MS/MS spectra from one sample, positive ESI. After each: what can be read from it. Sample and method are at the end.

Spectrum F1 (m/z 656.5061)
313.274 100 C19H37O3+
273.183 36
227.127 33 C12H19O4+
603.460 32 C37H63O6+
365.231 27
167.108 27
291.195 24 C18H27O3+
241.143 22 C13H21O4+
347.222 18 C21H31O4+
467.371 16 C28H51O5+
229.146 15 C15H19NO+•
107.086 15 C8H11+
123.080 13 C8H11O+
479.374 12 C29H51O5+
Assignment: [M+NH4]+ of C37H66O8; a weak lead is CCCCCC(O)C=CC1C(O)CC(O)C1CC=CCC(=O)OC(CO)COC(=O)CCCCCCCCCCCCC(C)C or something close to it. (p = 0.50). Observed at 13.1 min.

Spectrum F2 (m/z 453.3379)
453.336 100 precursor
407.330 50 C29H43O+
437.340 42
419.331 33
436.333 31 C30H44O2+•
435.323 16
408.331 11
351.266 11
417.315 10 C30H41O+
243.174 8 C17H23O+
219.139 8 C14H19O2+
123.118 7
133.100 7
191.143 7 C13H19O+
Assignment: Likely formula C30H44O3 ([M+H]+, ion C30H45O3+). (p = 0.81). Observed at 13.0 min.

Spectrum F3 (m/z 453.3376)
453.335 100 precursor
435.325 33 C30H43O2+
437.337 12
436.329 8
421.345 4
201.125 3
329.242 3
419.330 2
241.161 2
417.319 2
133.101 2
425.334 2
95.085 2 C7H11+
177.162 2
Assignment: Likely formula C30H44O3 ([M+H]+, ion C30H45O3+). (p = 0.70). Observed at 12.5 min.

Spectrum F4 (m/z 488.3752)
471.346 100 C30H47O4+
453.335 55 C30H45O3+
488.374 44 precursor
273.256 39
472.352 21
109.103 16
470.334 15
293.246 14 C19H33O2+
435.323 14
454.339 14
425.339 12
452.327 12 C30H44O3+•
437.339 10
121.102 10
Assignment: Likely formula C30H46O4 ([M+NH4]+, ion C30H50NO4+). A better scan would help confirm this. (p = 0.91). Observed at 12.3 min.

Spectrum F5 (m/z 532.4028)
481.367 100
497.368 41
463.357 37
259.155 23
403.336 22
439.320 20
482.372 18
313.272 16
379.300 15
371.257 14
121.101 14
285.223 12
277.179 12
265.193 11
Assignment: Likely formula C32H50O5 ([M+NH4]+, ion C32H54NO5+). Observed at 12.4 min.

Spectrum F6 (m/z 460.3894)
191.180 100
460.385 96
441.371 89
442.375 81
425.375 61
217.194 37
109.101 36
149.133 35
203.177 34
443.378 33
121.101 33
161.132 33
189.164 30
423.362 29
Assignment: By mass alone: 109.101 C8H13+. Observed at 12.6 min.

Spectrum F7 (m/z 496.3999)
461.360 100 C29H49O4+
137.059 53 C8H9O2+
462.368 20 C29H50O4+•
443.346 14
437.342 13
289.287 10 C21H37+
233.153 8 C15H21O2+
307.301 7
155.071 6
425.336 5
138.062 4
125.134 4
163.148 4
335.229 4
Assignment: Best ion formula, uncertain: C29H54NO5+. (p = 0.87). Observed at 13.3 min.

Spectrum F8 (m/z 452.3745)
417.335 100 C27H45O3+
191.107 23 C12H15O2+
319.225 18
435.326 17
418.336 17
399.323 12
347.255 10
163.112 9 C11H15O+
149.097 9 C10H13O+
333.247 9
305.212 9
291.193 8
207.137 8 C13H19O2+
361.272 7
Assignment: Likely formula C27H46O4 ([M+NH4]+, ion C27H50NO4+). (p = 0.74). Observed at 13.5 min.

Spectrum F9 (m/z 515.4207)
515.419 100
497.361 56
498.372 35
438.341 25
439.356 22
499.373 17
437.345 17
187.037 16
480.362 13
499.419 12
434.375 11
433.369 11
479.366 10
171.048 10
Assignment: Not annotated. Observed at 13.3 min.

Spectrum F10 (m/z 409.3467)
409.346 100 precursor
189.162 59
177.164 25 C13H21+
203.179 21 C15H23+
95.086 20 C7H11+
391.333 20
191.179 18 C14H23+
201.164 16 C15H21+
217.195 14 C16H25+
109.101 14 C8H13+
137.133 13 C10H17+
149.131 11
193.158 10 C13H21O+
281.229 10
Assignment: Composition C29H45O+; not identified further. May be an in-source fragment. (p = 0.97). Observed at 12.6 min.

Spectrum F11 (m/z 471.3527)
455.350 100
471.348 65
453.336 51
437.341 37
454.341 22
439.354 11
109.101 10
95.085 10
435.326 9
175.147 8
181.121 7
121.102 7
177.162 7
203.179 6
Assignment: By mass alone: 109.101 C8H13+, 95.085 C7H11+. Observed at 12.2 min.

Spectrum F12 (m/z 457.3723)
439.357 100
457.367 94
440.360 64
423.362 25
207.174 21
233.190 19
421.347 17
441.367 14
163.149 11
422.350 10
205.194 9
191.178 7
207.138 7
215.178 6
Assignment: Not annotated. Observed at 13.0 min.

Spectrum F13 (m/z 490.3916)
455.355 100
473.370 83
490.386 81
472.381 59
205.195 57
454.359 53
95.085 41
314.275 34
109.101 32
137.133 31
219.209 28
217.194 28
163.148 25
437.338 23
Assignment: Best ion formula, uncertain: C30H52NO4+. A better scan would help confirm this. Observed at 13.5 min.

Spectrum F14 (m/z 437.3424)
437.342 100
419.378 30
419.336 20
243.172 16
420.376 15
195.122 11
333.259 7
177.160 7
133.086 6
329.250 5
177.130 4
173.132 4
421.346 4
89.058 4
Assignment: Best ion formula, uncertain: C30H45O2+. Observed at 12.9 min.

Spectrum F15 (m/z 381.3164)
381.313 100 precursor
175.148 69
163.148 50
205.159 37 C14H21O+
161.132 19
149.130 17
147.117 11
175.111 11
133.100 10
231.173 10
245.189 10 C17H25O+
219.172 9
119.084 8
363.303 8 C27H39+
Assignment: Best ion formula, uncertain: C27H41O+. (p = 0.72). Observed at 12.4 min.

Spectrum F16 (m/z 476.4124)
441.373 100 C30H49O2+
299.273 66 C22H35+
317.284 61 C22H37O+
476.410 53 precursor
459.383 45 C30H51O3+
273.257 27 C20H33+
123.116 23
163.148 21
442.376 20
423.362 15 C30H47O+
143.106 15 C8H15O2+
205.195 11 C15H25+
300.276 11
219.210 10 C16H27+
Assignment: Likely formula C30H50O3 ([M+NH4]+, ion C30H54NO3+). (p = 0.90). Observed at 12.4 min.

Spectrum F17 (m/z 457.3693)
457.367 100 precursor
441.372 87
439.356 79 C30H47O2+
423.360 60
329.246 26 C22H33O2+
163.148 26
177.163 25 C13H21+
440.360 24
109.101 20 C8H13+
147.117 18
217.196 17 C16H25+
123.117 16
189.164 15 C14H21+
421.343 14
Assignment: Composition C30H49O3+; not identified further. (p = 1.00). Observed at 12.8 min.

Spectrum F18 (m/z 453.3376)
453.336 100 precursor
419.331 34
191.143 34 C13H19O+
437.341 30
351.268 27 C25H35O+
133.101 20
435.328 19 C30H43O2+
173.132 17 C13H17+
247.132 13 C15H19O3+
436.334 9 C30H44O2+•
109.100 8 C8H13+
163.148 8
243.174 7 C17H23O+
123.118 7
Assignment: Best ion formula, uncertain: C30H45O3+. (p = 0.84). Observed at 13.0 min.

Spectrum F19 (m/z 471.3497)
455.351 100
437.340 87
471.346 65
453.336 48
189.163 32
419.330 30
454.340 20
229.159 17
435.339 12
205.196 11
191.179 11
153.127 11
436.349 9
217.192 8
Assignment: Likely formula C30H46O4 ([M+H]+, ion C30H47O4+). Observed at 12.9 min.

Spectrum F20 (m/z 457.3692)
457.368 100 precursor
441.372 92
439.357 91 C30H47O2+
423.361 60
329.247 40 C22H33O2+
177.164 23 C13H21+
440.360 22
163.148 19
123.116 17
147.116 16
189.163 16 C14H21+
109.101 15 C8H13+
135.117 13
203.179 12 C15H23+
Assignment: Composition C30H49O3+; not identified further. (p = 1.00). Observed at 12.8 min.

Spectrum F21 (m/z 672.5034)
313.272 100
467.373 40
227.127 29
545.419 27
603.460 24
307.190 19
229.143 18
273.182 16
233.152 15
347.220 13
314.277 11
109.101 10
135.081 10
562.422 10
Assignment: By mass alone: 135.081 C9H11O+, 109.101 C8H13+. Observed at 13.2 min.

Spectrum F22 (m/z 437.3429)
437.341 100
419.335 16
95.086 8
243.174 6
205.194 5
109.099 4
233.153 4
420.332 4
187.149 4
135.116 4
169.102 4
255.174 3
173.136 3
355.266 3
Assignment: Best ion formula, uncertain: C30H45O2+. Observed at 12.2 min.

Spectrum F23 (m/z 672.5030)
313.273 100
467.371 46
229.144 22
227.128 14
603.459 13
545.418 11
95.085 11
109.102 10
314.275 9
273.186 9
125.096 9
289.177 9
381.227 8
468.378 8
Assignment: By mass alone: 125.096 C8H13O+, 109.102 C8H13+, 95.085 C7H11+. Observed at 13.4 min.

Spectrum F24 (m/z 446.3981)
429.371 100 C29H49O2+
233.189 100 C16H25O+
411.360 59 C29H47O+
245.190 48 C17H25O+
215.178 23 C16H23+
430.377 18
427.358 17
428.358 16
410.348 15
109.101 14 C8H13+
412.365 13
127.112 11 C8H15O+
111.117 11 C8H15+
234.193 10
Assignment: Likely formula C29H48O2 ([M+NH4]+, ion C29H52NO2+). Likely class: Steroids and steroid derivatives. (p = 0.90). Observed at 13.0 min.

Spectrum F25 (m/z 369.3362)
323.331 100 C22H43O+
109.099 23
95.087 16
305.318 15
324.333 13
123.117 12
85.104 11
83.086 11 C6H11+
253.257 10
129.054 10
125.133 9 C9H17+
111.118 9 C8H15+
165.163 9 C12H21+
135.117 9
Assignment: Best ion formula, uncertain: C23H45O3+. (p = 0.72). Observed at 13.4 min.

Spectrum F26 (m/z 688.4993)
313.273 100 C19H37O3+
467.372 34 C28H51O5+
446.191 32
229.142 23 C12H21O4+
267.163 23 C18H21NO+•
445.190 21
279.121 15
502.254 14
447.189 13
227.126 12
109.063 12
163.110 11
97.067 11
121.104 10
Assignment: Best ion formula, uncertain: C37H70NO10+. A better scan would help confirm this. (p = 0.88). Observed at 13.6 min.

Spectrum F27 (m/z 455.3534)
455.351 100 precursor
437.341 38 C30H45O2+
439.357 25
421.344 22
438.344 13
329.247 8 C22H33O2+
243.175 8 C17H23O+
419.330 8 C30H43O+
121.100 6
397.312 6 C27H41O2+
109.100 6 C8H13+
135.118 5
191.177 5
95.087 5
Assignment: Likely formula C30H46O3 ([M+H]+, ion C30H47O3+). (p = 0.79). Observed at 12.7 min.

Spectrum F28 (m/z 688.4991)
313.272 100 C19H37O3+
229.146 25 C15H19NO+•
119.086 16 C9H11+
95.086 15 C7H11+
109.099 15
314.275 15
467.372 13 C28H51O5+
469.327 12
135.113 12
155.105 10
255.162 10 C17H21NO+•
149.095 10
688.498 10 precursor
267.162 9
Assignment: Best ion formula, uncertain: C37H70NO10+. A better scan would help confirm this. (p = 0.87). Observed at 13.2 min.

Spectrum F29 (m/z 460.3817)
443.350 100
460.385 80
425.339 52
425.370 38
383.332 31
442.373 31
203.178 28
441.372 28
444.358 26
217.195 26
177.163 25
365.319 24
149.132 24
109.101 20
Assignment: By mass alone: 109.101 C8H13+. Observed at 13.2 min.

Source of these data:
Source given for the study: eudicotyledons
Acquired on: Maxis II q-TOF
Study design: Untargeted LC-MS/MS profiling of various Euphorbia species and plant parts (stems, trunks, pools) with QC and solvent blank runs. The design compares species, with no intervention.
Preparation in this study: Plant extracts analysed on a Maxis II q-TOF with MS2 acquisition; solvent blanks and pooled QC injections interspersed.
Project: Various plant parts
Accession: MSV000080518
